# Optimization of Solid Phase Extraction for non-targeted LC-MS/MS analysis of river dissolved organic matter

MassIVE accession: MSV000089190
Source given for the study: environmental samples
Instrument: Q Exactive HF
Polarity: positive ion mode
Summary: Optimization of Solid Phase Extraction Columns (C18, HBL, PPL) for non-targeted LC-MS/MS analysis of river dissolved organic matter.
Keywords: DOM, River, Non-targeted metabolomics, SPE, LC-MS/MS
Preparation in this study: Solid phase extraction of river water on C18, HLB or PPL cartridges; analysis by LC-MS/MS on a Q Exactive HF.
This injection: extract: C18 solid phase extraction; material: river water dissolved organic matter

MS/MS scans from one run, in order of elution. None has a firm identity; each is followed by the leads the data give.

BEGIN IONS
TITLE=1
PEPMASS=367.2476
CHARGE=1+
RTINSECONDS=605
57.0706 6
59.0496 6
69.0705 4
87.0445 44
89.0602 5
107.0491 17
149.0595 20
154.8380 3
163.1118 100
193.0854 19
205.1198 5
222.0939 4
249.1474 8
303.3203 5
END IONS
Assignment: Best ion formula, uncertain: C21H35O5+. Confidence 0.65.
Peak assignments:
  193.0854 C11H13O3+
  163.1118 C11H15O+
  149.0595 C9H9O2+
  107.0491 C7H7O+
  87.0445 C4H7O2+
  59.0496 C3H7O+
  57.0706 C4H9+

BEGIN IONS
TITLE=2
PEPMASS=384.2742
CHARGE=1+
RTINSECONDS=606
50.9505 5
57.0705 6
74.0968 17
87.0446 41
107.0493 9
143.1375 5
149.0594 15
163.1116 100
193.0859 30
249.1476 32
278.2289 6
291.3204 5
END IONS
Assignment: Best ion formula, uncertain: C21H38NO5+. Confidence 0.74.
Peak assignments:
  193.0859 C11H13O3+
  163.1116 C11H15O+
  149.0594 C9H9O2+
  107.0493 C7H7O+
  87.0446 C4H7O2+
  74.0968 C4H12N+
  57.0705 C4H9+

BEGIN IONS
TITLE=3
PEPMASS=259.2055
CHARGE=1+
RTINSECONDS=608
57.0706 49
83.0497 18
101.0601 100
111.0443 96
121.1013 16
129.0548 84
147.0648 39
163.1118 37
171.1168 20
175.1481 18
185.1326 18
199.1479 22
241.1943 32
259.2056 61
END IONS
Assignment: Best ion formula, uncertain: C18H27O+.

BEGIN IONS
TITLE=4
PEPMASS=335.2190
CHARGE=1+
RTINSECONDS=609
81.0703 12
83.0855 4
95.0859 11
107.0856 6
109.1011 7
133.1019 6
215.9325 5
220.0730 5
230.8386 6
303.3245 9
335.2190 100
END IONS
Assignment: Best ion formula, uncertain: C18H32NaO4+. Another ion of the same compound would help confirm this. Confidence 0.87.
Peak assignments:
  335.2190 C18H32NaO4+ precursor
  133.1019 C10H13+
  109.1011 C8H13+
  107.0856 C8H11+
  95.0859 C7H11+
  83.0855 C6H11+
  81.0703 C6H9+

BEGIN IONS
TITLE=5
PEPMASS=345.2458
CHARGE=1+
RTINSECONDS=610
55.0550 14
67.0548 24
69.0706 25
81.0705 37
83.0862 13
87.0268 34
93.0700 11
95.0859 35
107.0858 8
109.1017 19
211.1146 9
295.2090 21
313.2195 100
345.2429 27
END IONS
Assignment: Precursor loses CH4O to 313.2195. Fragments with one fitting formula: 109.1017 C8H13+, 107.0858 C8H11+, 95.0859 C7H11+, 93.0700 C7H9+. No formula scored well. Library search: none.

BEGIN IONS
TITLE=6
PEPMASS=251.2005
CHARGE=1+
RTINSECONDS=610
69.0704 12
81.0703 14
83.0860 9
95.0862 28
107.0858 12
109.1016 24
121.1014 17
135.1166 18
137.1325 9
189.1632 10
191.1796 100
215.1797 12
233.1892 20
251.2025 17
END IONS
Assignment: [M+H]+ of C16H26O2, probably Sclareolide, CC1(C)CCCC2(C)C1CCC1(C)OC(=O)CC12. Confidence 0.75.
Peak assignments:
  251.2025 C16H27O2+ precursor
  215.1797 C16H23+
  191.1796 C14H23+
  189.1632 C14H21+
  137.1325 C10H17+
  135.1166 C10H15+
  121.1014 C9H13+
  109.1016 C8H13+
  107.0858 C8H11+
  95.0862 C7H11+
  83.0860 C6H11+
  81.0703 C6H9+
  69.0704 C5H9+
Structure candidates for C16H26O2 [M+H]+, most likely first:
  0.75 Sclareolide, CC1(C)CCCC2(C)C1CCC1(C)OC(=O)CC12
  0.04 CC1CCC2C(C)(C)CCCC23CC(=O)OC13C
  0.04 CC1CC2C(C)(C)CCCC2(C)C2CC(=O)OC12
  0.03 CC1CCCC2(C)C1CCC(C)C21CCC(=O)O1
  0.14 something else

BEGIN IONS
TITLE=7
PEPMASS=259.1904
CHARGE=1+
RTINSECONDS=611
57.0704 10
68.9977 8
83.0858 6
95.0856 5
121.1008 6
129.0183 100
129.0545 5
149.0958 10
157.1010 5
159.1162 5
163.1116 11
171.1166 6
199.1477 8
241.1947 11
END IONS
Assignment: Best ion formula, uncertain: C14H27O4+.

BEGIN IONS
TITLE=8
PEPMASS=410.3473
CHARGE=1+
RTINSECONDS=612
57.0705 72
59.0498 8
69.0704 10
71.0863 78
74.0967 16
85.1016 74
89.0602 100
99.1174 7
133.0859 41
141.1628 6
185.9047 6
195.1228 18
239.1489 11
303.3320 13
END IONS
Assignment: [M+NH4]+ of C21H44O6; a weak lead is 2-[2-[2-[2-(2-undecoxyethoxy)ethoxy]ethoxy]ethoxy]ethanol, CCCCCCCCCCCOCCOCCOCCOCCOCCO or something close to it. Class: Organooxygen compounds. Confidence 0.54.
Peak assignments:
  239.1489 C10H23O6+
  195.1228 C8H19O5+
  99.1174 C7H15+
  85.1016 C6H13+
  71.0863 C5H11+
  69.0704 C5H9+
  59.0498 C3H7O+
  57.0705 C4H9+
Structure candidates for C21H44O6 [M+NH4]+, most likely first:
  0.54 2-[2-[2-[2-(2-undecoxyethoxy)ethoxy]ethoxy]ethoxy]ethanol, CCCCCCCCCCCOCCOCCOCCOCCOCCO
  0.06 CC(C)CCCCCCCCOCCOCCOCCOCCOCCO
  0.05 CCCCCCCC(C)CCOCCOCCOCCOCCOCCO
  0.05 CCC(C)CCCCCCCOCCOCCOCCOCCOCCO
  0.30 something else

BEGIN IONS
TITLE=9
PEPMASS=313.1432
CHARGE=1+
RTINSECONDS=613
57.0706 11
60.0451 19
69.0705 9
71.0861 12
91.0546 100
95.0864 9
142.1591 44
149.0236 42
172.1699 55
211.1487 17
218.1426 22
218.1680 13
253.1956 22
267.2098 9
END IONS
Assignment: [M+H]+ of C19H20O4; a weak lead is Benzyl butyl phthalate, CCCCOC(=O)c1ccccc1C(=O)OCc1ccccc1 or something close to it. Confidence 0.55.
Peak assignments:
  211.1487 C16H19+
  149.0236 C8H5O3+
  95.0864 C7H11+
  91.0546 C7H7+
  71.0861 C5H11+
  69.0705 C5H9+
  57.0706 C4H9+
Structure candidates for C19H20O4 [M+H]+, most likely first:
  0.33 Benzyl butyl phthalate, CCCCOC(=O)c1ccccc1C(=O)OCc1ccccc1
  0.67 something else

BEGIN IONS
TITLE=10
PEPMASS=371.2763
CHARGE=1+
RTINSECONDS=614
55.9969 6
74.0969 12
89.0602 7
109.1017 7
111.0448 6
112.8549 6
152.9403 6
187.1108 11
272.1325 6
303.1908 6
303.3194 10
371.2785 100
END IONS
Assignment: Best ion formula, uncertain: C19H40NaO5+. Another ion of the same compound would help confirm this.

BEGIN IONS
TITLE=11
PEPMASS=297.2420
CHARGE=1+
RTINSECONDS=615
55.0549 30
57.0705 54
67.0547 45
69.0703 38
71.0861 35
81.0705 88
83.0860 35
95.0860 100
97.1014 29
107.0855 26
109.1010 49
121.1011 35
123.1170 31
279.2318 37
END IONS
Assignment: Precursor loses H2O to 279.2318. Fragments with one fitting formula: 123.1170 C9H15+, 121.1011 C9H13+, 109.1010 C8H13+, 107.0855 C8H11+, 97.1014 C7H13+, 95.0860 C7H11+, 83.0860 C6H11+, 69.0703 C5H9+, 67.0547 C5H7+. No formula scored well. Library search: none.

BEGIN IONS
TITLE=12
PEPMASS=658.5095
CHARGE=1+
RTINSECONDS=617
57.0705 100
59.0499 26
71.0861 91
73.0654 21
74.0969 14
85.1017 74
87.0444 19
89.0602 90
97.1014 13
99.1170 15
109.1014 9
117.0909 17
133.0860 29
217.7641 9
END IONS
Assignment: [M+NH4]+ of C33H68O11; a weak lead is C13-Alcohol-10-ethoxylate, CCCCCCCCCCCCCOCCOCCOCCOCCOCCOCCOCCOCCOCCOCCO or something close to it. Class: Organooxygen compounds. Confidence 0.52.
Peak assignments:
  133.0860 C6H13O3+
  117.0909 C6H13O2+
  109.1014 C8H13+
  99.1170 C7H15+
  97.1014 C7H13+
  89.0602 C4H9O2+
  87.0444 C4H7O2+
  85.1017 C6H13+
  73.0654 C4H9O+
  71.0861 C5H11+
  59.0499 C3H7O+
  57.0705 C4H9+
Structure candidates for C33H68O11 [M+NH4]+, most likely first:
  0.19 C13-Alcohol-10-ethoxylate, CCCCCCCCCCCCCOCCOCCOCCOCCOCCOCCOCCOCCOCCOCCO
  0.04 CCCCCCCCCCOCC(C)OCC(C)OCC(C)OCCOCCOCCOCCOCCOCCOCCO
  0.03 CCCCCCCCCCCCOCC(C)OCCOCCOCCOCCOCCOCCOCCOCCOCCO (in silico)
  0.03 CCCCCCCCCCCOCC(C)OCC(C)OCCOCCOCCOCCOCCOCCOCCOCCO (in silico)
  0.71 something else

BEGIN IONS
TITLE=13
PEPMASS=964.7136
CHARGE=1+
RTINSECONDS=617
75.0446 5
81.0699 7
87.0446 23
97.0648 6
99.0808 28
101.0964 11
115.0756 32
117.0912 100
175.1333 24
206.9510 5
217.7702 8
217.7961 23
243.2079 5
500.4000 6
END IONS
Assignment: [M+NH4]+ of C48H98O17, probably CC(O)COC(C)COC(C)COC(C)COC(C)COC(C)COC(C)COC(C)COC(C)COC(C)COC(C)COC(C)COC(C)COC(C)COC(C)COC(C)CO. Class: Organooxygen compounds. Confidence 0.72.
Peak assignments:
  175.1333 C9H19O3+
  117.0912 C6H13O2+
  115.0756 C6H11O2+
  101.0964 C6H13O+
  99.0808 C6H11O+
  97.0648 C6H9O+
  87.0446 C4H7O2+
  81.0699 C6H9+
  75.0446 C3H7O2+
Structure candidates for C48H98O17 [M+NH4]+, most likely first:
  0.72 CC(O)COC(C)COC(C)COC(C)COC(C)COC(C)COC(C)COC(C)COC(C)COC(C)COC(C)COC(C)COC(C)COC(C)COC(C)COC(C)CO
  0.28 something else

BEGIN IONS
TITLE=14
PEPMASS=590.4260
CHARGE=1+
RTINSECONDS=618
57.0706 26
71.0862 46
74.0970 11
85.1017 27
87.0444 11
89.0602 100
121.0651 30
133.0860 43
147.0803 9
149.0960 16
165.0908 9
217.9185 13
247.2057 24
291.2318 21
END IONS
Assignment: [M+NH4]+ of C31H56O9; a weak lead is CCCCCCCCCc1ccc(OCCOCCOCCOCCOCCOCCOCCOCCO)cc1 or something close to it. Class: Phenol ethers. Confidence 0.53.
Peak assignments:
  291.2318 C19H31O2+
  247.2057 C17H27O+
  165.0908 C10H13O2+
  149.0960 C10H13O+
  147.0803 C10H11O+
  121.0651 C8H9O+
  87.0444 C4H7O2+
  85.1017 C6H13+
  71.0862 C5H11+
  57.0706 C4H9+
Structure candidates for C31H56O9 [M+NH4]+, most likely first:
  0.42 CCCCCCCCCc1ccc(OCCOCCOCCOCCOCCOCCOCCOCCO)cc1
  0.07 CCCCCCC(C)(C)c1ccc(OCCOCCOCCOCCOCCOCCOCCOCCO)cc1
  0.03 CCC(C)CCC(CC)c1ccc(OCCOCCOCCOCCOCCOCCOCCOCCO)cc1
  0.48 something else

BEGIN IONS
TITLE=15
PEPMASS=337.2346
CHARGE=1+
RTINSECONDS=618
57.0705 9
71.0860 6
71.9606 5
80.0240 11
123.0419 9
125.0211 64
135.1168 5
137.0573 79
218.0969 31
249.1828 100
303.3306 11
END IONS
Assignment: Fragments with one fitting formula: 135.1168 C10H15+, 80.0240 C3H2N3+, 71.0860 C5H11+. No formula scored well. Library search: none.

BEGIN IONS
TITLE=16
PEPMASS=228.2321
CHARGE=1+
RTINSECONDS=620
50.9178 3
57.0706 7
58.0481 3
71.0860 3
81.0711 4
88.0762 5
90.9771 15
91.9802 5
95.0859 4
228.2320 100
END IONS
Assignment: Ion C14H30NO+, likely [M+H]+ of C14H29NO; structure open.

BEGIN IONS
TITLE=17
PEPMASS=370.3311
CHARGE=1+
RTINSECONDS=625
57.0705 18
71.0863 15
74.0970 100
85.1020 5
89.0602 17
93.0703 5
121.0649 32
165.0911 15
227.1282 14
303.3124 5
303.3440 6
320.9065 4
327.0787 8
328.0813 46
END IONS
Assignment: Best ion formula, uncertain: C22H44NO3+. Confidence 0.84.
Peak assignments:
  165.0911 C10H13O2+
  121.0649 C8H9O+
  93.0703 C7H9+
  85.1020 C6H13+
  74.0970 C4H12N+
  71.0863 C5H11+
  57.0705 C4H9+

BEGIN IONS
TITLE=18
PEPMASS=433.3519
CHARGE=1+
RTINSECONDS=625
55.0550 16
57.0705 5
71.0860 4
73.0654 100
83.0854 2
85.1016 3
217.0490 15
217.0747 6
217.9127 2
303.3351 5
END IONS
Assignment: Best ion formula, uncertain: C24H49O6+. Confidence 0.56.
Peak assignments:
  73.0654 C4H9O+
  71.0860 C5H11+
  57.0705 C4H9+
  55.0550 C4H7+

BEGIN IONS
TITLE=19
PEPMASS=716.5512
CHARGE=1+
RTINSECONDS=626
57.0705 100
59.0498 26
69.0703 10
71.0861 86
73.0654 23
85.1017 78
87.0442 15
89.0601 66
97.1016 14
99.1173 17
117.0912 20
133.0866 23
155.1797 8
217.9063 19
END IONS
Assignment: Ion C36H78NO12+, likely [M+NH4]+ of C36H74O12; structure open. Class: Organooxygen compounds. Confidence 0.82.
Peak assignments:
  155.1797 C11H23+
  133.0866 C6H13O3+
  117.0912 C6H13O2+
  99.1173 C7H15+
  97.1016 C7H13+
  89.0601 C4H9O2+
  87.0442 C4H7O2+
  85.1017 C6H13+
  73.0654 C4H9O+
  71.0861 C5H11+
  69.0703 C5H9+
  59.0498 C3H7O+
  57.0705 C4H9+
Structure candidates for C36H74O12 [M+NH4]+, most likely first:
  0.16 CCCCCCCCCCOCC(C)OCC(C)OCC(C)OCC(C)OCCOCCOCCOCCOCCOCCOCCO (in silico)
  0.84 something else

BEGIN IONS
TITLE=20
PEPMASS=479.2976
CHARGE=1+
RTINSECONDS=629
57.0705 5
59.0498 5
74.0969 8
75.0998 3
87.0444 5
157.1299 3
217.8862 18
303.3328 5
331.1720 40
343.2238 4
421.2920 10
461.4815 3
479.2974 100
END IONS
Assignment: Fragments with one fitting formula: 87.0444 C4H7O2+, 74.0969 C4H12N+. No formula scored well. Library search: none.

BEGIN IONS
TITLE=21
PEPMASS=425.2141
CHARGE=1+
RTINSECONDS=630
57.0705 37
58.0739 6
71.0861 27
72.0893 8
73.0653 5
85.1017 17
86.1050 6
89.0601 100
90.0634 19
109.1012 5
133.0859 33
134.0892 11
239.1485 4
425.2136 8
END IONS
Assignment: Fragments with one fitting formula: 133.0859 C6H13O3+, 89.0601 C4H9O2+, 85.1017 C6H13+, 71.0861 C5H11+. No formula scored well. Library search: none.

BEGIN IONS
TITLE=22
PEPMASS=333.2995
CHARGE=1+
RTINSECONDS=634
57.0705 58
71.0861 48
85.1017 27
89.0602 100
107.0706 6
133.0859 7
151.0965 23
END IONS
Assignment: [M+H]+ of C19H40O4; a weak lead is 2-[2-(2-tridecoxyethoxy)ethoxy]ethanol, CCCCCCCCCCCCCOCCOCCOCCO or something close to it. Class: Organooxygen compounds. Confidence 0.65.
Peak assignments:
  151.0965 C6H15O4+
  107.0706 C4H11O3+
  85.1017 C6H13+
  71.0861 C5H11+
  57.0705 C4H9+
Structure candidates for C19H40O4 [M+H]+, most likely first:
  0.65 2-[2-(2-tridecoxyethoxy)ethoxy]ethanol, CCCCCCCCCCCCCOCCOCCOCCO
  0.04 2-[2-[2-(11-methyldodecoxy)ethoxy]ethoxy]ethanol, CC(C)CCCCCCCCCCOCCOCCOCCO
  0.31 something else

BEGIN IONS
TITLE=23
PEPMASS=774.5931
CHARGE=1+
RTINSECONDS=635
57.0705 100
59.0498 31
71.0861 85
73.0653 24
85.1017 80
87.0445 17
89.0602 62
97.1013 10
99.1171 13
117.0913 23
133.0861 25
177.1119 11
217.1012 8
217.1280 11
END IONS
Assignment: Ion C39H84NO13+, likely [M+NH4]+ of C39H80O13; structure open. Confidence 0.79.
Peak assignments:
  217.1012 C17H13+
  177.1119 C8H17O4+
  133.0861 C6H13O3+
  117.0913 C6H13O2+
  99.1171 C7H15+
  97.1013 C7H13+
  89.0602 C4H9O2+
  87.0445 C4H7O2+
  85.1017 C6H13+
  73.0653 C4H9O+
  71.0861 C5H11+
  59.0498 C3H7O+
  57.0705 C4H9+
Structure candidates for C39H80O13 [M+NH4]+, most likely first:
  0.08 CCCCCCCCCCCCCCCOCCOCCOCCOCCOCCOCCOCCOCCOCCOCCOCCOCCO
  0.03 CCCCCCCCCCCCCOCC(C)OCC(C)OCCOCCOCCOCCOCCOCCOCCOCCOCCOCCO (in silico)
  0.03 CCCCCCCCCCCCOCC(C)OCC(C)OCC(C)OCCOCCOCCOCCOCCOCCOCCOCCOCCO (in silico)
  0.86 something else

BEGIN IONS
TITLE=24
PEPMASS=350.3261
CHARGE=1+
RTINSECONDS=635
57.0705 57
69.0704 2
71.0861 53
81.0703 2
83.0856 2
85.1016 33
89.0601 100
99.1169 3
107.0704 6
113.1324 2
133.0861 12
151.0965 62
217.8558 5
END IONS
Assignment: [M+NH4]+ of C19H40O4; a weak lead is 2-[2-(2-tridecoxyethoxy)ethoxy]ethanol, CCCCCCCCCCCCCOCCOCCOCCO or something close to it. Class: Organooxygen compounds. Confidence 0.58.
Peak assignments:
  151.0965 C6H15O4+
  107.0704 C4H11O3+
  85.1016 C6H13+
  71.0861 C5H11+
  57.0705 C4H9+
Structure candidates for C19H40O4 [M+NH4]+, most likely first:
  0.58 2-[2-(2-tridecoxyethoxy)ethoxy]ethanol, CCCCCCCCCCCCCOCCOCCOCCO
  0.07 2-[2-[2-(11-methyldodecoxy)ethoxy]ethoxy]ethanol, CC(C)CCCCCCCCCCOCCOCCOCCO
  0.35 something else

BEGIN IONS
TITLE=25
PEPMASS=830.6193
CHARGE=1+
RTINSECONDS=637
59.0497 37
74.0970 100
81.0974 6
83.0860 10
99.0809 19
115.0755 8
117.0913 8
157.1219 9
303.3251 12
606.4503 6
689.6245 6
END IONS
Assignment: Best ion formula, uncertain: C42H88NO14+. This spectrum alone may not be enough to confirm it. Confidence 0.69.
Peak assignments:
  157.1219 C9H17O2+
  117.0913 C6H13O2+
  115.0755 C6H11O2+
  99.0809 C6H11O+
  83.0860 C6H11+
  59.0497 C3H7O+

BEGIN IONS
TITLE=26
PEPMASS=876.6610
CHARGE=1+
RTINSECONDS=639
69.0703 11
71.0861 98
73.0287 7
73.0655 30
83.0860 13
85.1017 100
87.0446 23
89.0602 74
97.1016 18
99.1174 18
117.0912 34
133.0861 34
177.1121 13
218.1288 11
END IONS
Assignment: [M+NH4]+ of C44H90O15; a weak lead is CCCCCCCCCCCCCCCCOCCOCCOCCOCCOCCOCCOCCOCCOCCOCCOCCOCCOCCOCCO or something close to it. Class: Organooxygen compounds. Confidence 0.59.
Peak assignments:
  177.1121 C8H17O4+
  133.0861 C6H13O3+
  117.0912 C6H13O2+
  99.1174 C7H15+
  97.1016 C7H13+
  89.0602 C4H9O2+
  87.0446 C4H7O2+
  85.1017 C6H13+
  83.0860 C6H11+
  73.0655 C4H9O+
  73.0287 C3H5O2+
  71.0861 C5H11+
  69.0703 C5H9+
Structure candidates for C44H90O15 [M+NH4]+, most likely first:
  0.59 CCCCCCCCCCCCCCCCOCCOCCOCCOCCOCCOCCOCCOCCOCCOCCOCCOCCOCCOCCO
  0.41 something else

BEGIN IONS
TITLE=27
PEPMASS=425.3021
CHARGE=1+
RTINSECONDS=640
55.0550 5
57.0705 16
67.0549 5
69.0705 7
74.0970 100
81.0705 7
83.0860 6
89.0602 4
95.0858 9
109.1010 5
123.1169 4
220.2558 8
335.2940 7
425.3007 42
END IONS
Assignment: Fragments with one fitting formula: 109.1010 C8H13+, 95.0858 C7H11+, 83.0860 C6H11+. No formula scored well. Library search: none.

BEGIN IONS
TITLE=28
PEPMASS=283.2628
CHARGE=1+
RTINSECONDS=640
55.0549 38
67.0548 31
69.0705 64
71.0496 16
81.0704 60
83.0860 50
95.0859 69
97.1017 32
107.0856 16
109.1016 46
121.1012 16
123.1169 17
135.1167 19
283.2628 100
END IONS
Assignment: Ion C18H35O2+, likely [M+H]+ of C18H34O2; structure open. Confidence 0.82.
Peak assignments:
  283.2628 C18H35O2+ precursor
  135.1167 C10H15+
  123.1169 C9H15+
  121.1012 C9H13+
  109.1016 C8H13+
  107.0856 C8H11+
  97.1017 C7H13+
  95.0859 C7H11+
  83.0860 C6H11+
  81.0704 C6H9+
  71.0496 C4H7O+
  69.0705 C5H9+
  67.0548 C5H7+
  55.0549 C4H7+

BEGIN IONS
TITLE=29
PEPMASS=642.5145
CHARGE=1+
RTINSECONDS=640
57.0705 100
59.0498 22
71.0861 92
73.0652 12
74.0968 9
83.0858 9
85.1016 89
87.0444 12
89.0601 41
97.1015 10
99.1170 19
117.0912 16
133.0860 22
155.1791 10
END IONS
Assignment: Ion C33H72NO10+, likely [M+NH4]+ of C33H68O10; structure open. Class: Organooxygen compounds. Confidence 0.98.
Peak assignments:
  155.1791 C11H23+
  133.0860 C6H13O3+
  117.0912 C6H13O2+
  99.1170 C7H15+
  97.1015 C7H13+
  89.0601 C4H9O2+
  87.0444 C4H7O2+
  85.1016 C6H13+
  83.0858 C6H11+
  73.0652 C4H9O+
  71.0861 C5H11+
  59.0498 C3H7O+
  57.0705 C4H9+
Structure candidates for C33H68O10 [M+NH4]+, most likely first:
  0.15 CCCCCCCCCCCCOCC(C)OCC(C)OCC(C)OCCOCCOCCOCCOCCOCCO
  0.06 CCCCCCCCCCCCCOCC(C)OCC(C)OCCOCCOCCOCCOCCOCCOCCO
  0.79 something else
